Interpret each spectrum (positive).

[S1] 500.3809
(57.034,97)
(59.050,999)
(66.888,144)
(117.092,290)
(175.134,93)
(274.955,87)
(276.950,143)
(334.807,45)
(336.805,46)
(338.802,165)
Ion formula probably C24H54NO9+. This ion alone may not settle the call. Confidence 0.50. Retention time: 13.2 min.
Assigned peaks: 57.034 C3H5O+; 59.050 C3H7O+; 117.092 C6H13O2+; 175.134 C9H19O3+

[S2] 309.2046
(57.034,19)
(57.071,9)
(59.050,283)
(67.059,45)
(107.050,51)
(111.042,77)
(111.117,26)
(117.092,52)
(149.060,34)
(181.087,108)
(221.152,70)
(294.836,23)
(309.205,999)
[M+Na]+ of C16H30O4; best candidate, uncertain: 2,2,4-Trimethyl-1,3-pentadienol diisobutyrate, CC(C)C(=O)OCC(C)(C)C(OC(=O)C(C)C)C(C)C. Confidence 0.51. Retention time: 13.3 min.
Structure candidates for C16H30O4 [M+Na]+, most likely first: 2,2,4-Trimethyl-1,3-pentadienol diisobutyrate, CC(C)C(=O)OCC(C)(C)C(OC(=O)C(C)C)C(C)C, p=51%; not listed, p=49%
Assigned peaks: 57.034 C3H5O+; 59.050 C3H7O+; 107.050 C7H7O+; 111.042 C4H8NaO2+ loss of C12H22O2; 111.117 C8H15+ loss of C8H15NaO4; 117.092 C6H13O2+ loss of C10H17NaO2; 221.152 C12H22NaO2+ loss of C4H8O2; 309.205 C16H30NaO4+ precursor

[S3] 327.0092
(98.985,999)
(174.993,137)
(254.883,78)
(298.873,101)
Ion formula probably C9H19Cl3O4P+. Retention time: 13.3 min.

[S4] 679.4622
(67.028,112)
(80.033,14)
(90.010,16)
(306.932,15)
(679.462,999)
Ion formula probably C33H68NaO12+. This ion alone may not settle the call. Retention time: 13.3 min.

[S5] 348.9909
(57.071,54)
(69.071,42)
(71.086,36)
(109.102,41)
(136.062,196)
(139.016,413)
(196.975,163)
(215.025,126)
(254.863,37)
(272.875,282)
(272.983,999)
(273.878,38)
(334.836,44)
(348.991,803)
[M+Na]+ of C9H18Cl3O4P; probably Tris(1-chloro-2-propyl)phosphate, CC(CCl)OP(=O)(OC(C)CCl)OC(C)CCl or a near isomer. Likely class: Organic phosphoric acids and derivatives. Confidence 0.80. Retention time: 13.3 min.
Structure candidates for C9H18Cl3O4P [M+Na]+, most likely first: Tris(1-chloro-2-propyl)phosphate, CC(CCl)OP(=O)(OC(C)CCl)OC(C)CCl, p=47%; Tris(3-chloropropyl) phosphate, O=P(OCCCCl)(OCCCCl)OCCCCl, p=9%; Tris(2-chloropropyl) phosphate, CC(Cl)COP(=O)(OCC(C)Cl)OCC(C)Cl, p=6%; bis(1-chloropropan-2-yl) 2-chloropropyl phosphate, CC(Cl)COP(=O)(OC(C)CCl)OC(C)CCl, p=5%; not listed, p=33%
Assigned peaks: 57.071 C4H9+; 69.071 C5H9+; 109.102 C8H13+; 348.991 C9H18Cl3NaO4P+ precursor

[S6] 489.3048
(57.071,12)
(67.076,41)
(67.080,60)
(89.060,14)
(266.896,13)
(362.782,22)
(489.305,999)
Ion formula probably C23H46NaO9+. This ion alone may not settle the call. Retention time: 13.3 min.

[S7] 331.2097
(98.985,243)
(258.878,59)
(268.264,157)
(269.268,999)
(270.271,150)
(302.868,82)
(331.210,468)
Ion formula probably C15H32NaO6+. This ion alone may not settle the call. Much of the strong signal is not assigned to this ion. Retention time: 13.3 min.

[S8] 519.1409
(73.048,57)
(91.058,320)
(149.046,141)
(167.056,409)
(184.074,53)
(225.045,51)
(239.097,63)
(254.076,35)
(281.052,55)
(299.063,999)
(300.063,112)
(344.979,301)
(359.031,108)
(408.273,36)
Likely siloxane background ion. Confidence 0.95. Retention time: 13.3 min.

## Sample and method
Organism: Bathymodiolus gladius
Instrument: Q Exactive
Preparation in this study: Gill tissue extracted for lipids and secondary metabolites; LC-MS/MS on a Q Exactive.
Material: gill tissue
Data set: Bathymodiolus comp
